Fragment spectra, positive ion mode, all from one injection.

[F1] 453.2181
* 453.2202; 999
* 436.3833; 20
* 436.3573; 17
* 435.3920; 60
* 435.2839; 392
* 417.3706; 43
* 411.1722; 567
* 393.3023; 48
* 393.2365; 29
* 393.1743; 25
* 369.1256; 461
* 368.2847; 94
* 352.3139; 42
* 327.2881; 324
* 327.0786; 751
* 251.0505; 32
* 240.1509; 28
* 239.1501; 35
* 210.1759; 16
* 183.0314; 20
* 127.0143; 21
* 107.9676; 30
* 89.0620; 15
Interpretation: Ion C27H34O4P+, likely [M+H]+ of C27H33O4P; structure open. Observed at 3.1 min.
Ranked candidates for C27H33O4P [M+H]+: Tris(4-isopropylphenyl) phosphate, CC(C)c1ccc(OP(=O)(Oc2ccc(C(C)C)cc2)Oc2ccc(C(C)C)cc2)cc1, p=0.30; Tris(2-isopropylphenyl) phosphate, CC(C)c1ccccc1OP(=O)(Oc1ccccc1C(C)C)Oc1ccccc1C(C)C, p=0.13; tris(3-propan-2-ylphenyl) phosphate, CC(C)c1cccc(OP(=O)(Oc2cccc(C(C)C)c2)Oc2cccc(C(C)C)c2)c1, p=0.06; tris(2-propylphenyl) phosphate, CCCc1ccccc1OP(=O)(Oc1ccccc1CCC)Oc1ccccc1CCC, p=0.04; other, p=0.47
Peak assignments: m/z 327.0786 C18H16O4P+; m/z 369.1256 C21H22O4P+; m/z 411.1722 C24H28O4P+; m/z 453.2202 C27H34O4P+ (precursor)

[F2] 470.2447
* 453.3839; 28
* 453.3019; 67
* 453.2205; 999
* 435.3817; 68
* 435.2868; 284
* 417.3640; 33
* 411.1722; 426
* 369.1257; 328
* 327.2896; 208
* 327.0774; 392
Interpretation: Ion C27H37NO4P+, likely [M+NH4]+ of C27H33O4P; structure open. Observed at 3.1 min.
Ranked candidates for C27H33O4P [M+NH4]+: Tris(4-isopropylphenyl) phosphate, CC(C)c1ccc(OP(=O)(Oc2ccc(C(C)C)cc2)Oc2ccc(C(C)C)cc2)cc1, p=0.30; Tris(2-isopropylphenyl) phosphate, CC(C)c1ccccc1OP(=O)(Oc1ccccc1C(C)C)Oc1ccccc1C(C)C, p=0.20; tris(3-propan-2-ylphenyl) phosphate, CC(C)c1cccc(OP(=O)(Oc2cccc(C(C)C)c2)Oc2cccc(C(C)C)c2)c1, p=0.06; other, p=0.44
Peak assignments: m/z 327.0774 C18H16O4P+; m/z 369.1257 C21H22O4P+; m/z 411.1722 C24H28O4P+; m/z 453.2205 C27H34O4P+

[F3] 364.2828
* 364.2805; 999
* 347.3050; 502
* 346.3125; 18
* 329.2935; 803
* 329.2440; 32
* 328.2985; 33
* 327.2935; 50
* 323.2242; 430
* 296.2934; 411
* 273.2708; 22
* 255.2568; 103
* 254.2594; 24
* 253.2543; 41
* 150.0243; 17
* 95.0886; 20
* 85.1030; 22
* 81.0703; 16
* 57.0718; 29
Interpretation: Tentative composition C20H39NNaO3+. This ion alone may not settle the call. Observed at 3.1 min.
Peak assignments: m/z 253.2543 C17H33O+; m/z 296.2934 C19H38NO+; m/z 364.2805 C20H39NNaO3+ (precursor)

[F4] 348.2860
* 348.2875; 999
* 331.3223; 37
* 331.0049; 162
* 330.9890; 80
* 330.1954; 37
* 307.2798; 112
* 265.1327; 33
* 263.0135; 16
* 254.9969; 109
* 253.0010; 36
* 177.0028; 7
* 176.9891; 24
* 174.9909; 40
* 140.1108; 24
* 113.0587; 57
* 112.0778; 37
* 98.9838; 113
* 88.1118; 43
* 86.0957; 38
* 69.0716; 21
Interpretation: Small ions: 88.1118 C5H14N+, 86.0957 C5H12N+. No formula scored well. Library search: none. Observed at 3.4 min.

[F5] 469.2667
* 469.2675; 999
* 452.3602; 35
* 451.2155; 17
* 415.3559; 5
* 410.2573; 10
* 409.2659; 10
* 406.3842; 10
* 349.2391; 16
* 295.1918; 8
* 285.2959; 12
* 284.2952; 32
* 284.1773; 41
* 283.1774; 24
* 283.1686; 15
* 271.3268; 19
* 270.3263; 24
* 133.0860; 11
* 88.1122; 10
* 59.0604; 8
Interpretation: Small ions: 88.1122 C5H14N+, 59.0604 C2H7N2+. No formula scored well. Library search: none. Observed at 3.7 min.

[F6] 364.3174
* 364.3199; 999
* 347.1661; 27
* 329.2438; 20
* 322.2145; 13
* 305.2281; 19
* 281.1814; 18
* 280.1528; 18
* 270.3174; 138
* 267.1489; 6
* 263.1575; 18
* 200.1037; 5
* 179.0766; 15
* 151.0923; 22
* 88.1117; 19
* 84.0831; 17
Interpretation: Composition C21H43NNaO2+; not identified further. This ion alone may not settle the call. Observed at 3.9 min.

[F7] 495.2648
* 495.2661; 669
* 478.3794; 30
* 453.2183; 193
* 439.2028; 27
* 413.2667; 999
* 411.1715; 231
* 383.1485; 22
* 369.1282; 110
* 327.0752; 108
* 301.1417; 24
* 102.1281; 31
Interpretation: Tentative composition C30H40O4P+. Observed at 4.3 min.

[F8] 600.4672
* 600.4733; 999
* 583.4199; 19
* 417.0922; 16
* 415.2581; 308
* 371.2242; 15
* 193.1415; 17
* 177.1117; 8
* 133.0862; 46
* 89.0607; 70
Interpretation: Composition C30H66NO10+; not identified further. A better scan would help confirm this. Observed at 5.2 min.

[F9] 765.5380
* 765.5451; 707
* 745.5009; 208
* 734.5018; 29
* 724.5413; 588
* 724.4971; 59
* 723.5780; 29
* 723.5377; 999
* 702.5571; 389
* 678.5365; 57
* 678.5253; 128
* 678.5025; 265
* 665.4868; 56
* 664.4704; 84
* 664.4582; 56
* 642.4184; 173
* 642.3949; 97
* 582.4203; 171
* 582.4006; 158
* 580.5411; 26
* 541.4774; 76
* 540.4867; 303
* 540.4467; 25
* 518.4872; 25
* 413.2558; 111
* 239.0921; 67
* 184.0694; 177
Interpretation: A weak lead: PS 33:1, C39H74NO10P, [M+NH4]+. Observed at 5.2 min.
Peak assignments: m/z 239.0921 C12H15O5+; m/z 541.4774 C33H66O3P+; m/z 664.4582 C34H67NO9P+; m/z 664.4704 C38H67NO6P+; m/z 665.4868 C34H70N2O8P+; m/z 765.5451 C39H78N2O10P+ (precursor)

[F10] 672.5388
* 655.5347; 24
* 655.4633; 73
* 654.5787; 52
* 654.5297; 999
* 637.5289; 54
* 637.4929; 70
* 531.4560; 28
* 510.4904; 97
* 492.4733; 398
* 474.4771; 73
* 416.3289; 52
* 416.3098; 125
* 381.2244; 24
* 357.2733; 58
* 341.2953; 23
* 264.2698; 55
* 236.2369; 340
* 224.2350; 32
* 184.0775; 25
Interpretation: A weak lead: HexCer 32:1;O2, C38H73NO8, [M+H]+. A better scan would help confirm this. Observed at 5.5 min.
Peak assignments: m/z 236.2369 C16H30N+; m/z 264.2698 C18H34N+; m/z 492.4733 C36H60+•; m/z 510.4904 C32H64NO3+; m/z 654.5297 C38H72NO7+

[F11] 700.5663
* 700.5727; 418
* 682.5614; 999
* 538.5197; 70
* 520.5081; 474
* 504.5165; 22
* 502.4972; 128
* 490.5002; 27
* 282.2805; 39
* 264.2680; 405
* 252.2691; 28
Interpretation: Ion C40H78NO8+, likely [M+H]+ of C40H77NO8; structure open. A better scan would help confirm this. Observed at 6.1 min.
Peak assignments: m/z 264.2680 C18H34N+; m/z 502.4972 C34H64NO+; m/z 520.5081 C34H66NO2+; m/z 538.5197 C34H68NO3+; m/z 682.5614 C40H76NO7+; m/z 700.5727 C40H78NO8+ (precursor)

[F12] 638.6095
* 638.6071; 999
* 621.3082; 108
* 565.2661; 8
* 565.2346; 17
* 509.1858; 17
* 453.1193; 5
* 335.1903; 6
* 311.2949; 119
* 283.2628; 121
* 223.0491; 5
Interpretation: Tentative composition C40H80NO4+. Observed at 6.7 min.
Peak assignments: m/z 283.2628 C18H35O2+; m/z 311.2949 C20H39O2+; m/z 638.6071 C40H80NO4+ (precursor)

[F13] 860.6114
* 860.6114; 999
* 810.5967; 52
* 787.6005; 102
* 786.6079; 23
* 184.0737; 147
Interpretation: Ion C50H87NO8P+, likely [M+H]+ of C50H86NO8P; structure open. Observed at 6.8 min.
Peak assignments: m/z 184.0737 C5H15NO4P+; m/z 787.6005 C48H84O6P+; m/z 810.5967 C46H85NO8P+; m/z 860.6114 C50H87NO8P+ (precursor)

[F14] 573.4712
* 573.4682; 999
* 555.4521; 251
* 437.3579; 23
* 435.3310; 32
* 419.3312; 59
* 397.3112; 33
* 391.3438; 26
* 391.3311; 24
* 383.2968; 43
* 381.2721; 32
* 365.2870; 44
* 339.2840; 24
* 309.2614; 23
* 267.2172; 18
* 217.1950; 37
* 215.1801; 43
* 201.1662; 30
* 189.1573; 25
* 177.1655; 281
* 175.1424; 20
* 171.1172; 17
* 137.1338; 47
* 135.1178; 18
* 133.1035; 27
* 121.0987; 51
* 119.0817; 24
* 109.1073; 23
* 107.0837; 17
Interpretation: Small ions: 171.1172 C13H15+, 137.1338 C10H17+, 135.1178 C10H15+. No formula scored well. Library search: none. Observed at 6.9 min.

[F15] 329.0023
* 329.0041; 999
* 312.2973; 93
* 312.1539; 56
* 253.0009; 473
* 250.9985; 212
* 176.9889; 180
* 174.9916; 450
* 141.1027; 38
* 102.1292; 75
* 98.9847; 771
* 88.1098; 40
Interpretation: No formula scored well. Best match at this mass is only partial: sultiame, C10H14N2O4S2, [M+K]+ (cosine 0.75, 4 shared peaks). Observed at 7.5 min.

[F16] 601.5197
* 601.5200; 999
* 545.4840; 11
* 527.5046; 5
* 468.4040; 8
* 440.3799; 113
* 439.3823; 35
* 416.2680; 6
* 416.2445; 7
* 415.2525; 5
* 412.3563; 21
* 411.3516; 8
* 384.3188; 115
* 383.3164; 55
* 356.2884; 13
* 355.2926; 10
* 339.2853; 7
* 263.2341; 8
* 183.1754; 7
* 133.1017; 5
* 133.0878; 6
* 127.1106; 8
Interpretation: Tentative composition C35H70NO6+. The selected precursor is its M+1 isotope peak. Observed at 7.7 min.

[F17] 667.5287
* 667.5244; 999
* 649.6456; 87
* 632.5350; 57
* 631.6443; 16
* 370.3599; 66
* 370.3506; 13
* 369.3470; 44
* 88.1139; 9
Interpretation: Tentative composition C41H72NaO5+. This ion alone may not settle the call. Observed at 8.1 min.

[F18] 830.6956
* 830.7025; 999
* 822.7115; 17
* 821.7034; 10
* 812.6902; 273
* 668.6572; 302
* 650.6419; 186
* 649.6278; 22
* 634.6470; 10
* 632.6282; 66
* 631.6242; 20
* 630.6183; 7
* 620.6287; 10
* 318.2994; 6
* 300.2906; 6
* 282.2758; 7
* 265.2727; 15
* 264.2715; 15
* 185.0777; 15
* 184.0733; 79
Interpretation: Likely the lipid HexCer 42:1;O3 (C48H93NO9, [M+H]+). The selected precursor is its M+2 isotope peak. Observed at 8.2 min.

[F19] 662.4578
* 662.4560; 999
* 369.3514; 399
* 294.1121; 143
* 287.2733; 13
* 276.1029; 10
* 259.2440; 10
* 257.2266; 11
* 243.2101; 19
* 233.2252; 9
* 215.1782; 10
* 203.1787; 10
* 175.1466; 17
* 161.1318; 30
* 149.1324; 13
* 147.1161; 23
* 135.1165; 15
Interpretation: Ranked ion formulas (unconfirmed): C45H60NO3+ (score 0.23, explains 87%); C38H64NO8+ (score 0.10, explains 87%); C36H65NNaO8+ (score 0.10, explains 94%). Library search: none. Observed at 8.5 min.

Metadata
Organism: Homo sapiens
Material: plasma
Treatment: peak exercise
Method: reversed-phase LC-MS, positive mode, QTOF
Clinical group: scleroderma with PAH
Project: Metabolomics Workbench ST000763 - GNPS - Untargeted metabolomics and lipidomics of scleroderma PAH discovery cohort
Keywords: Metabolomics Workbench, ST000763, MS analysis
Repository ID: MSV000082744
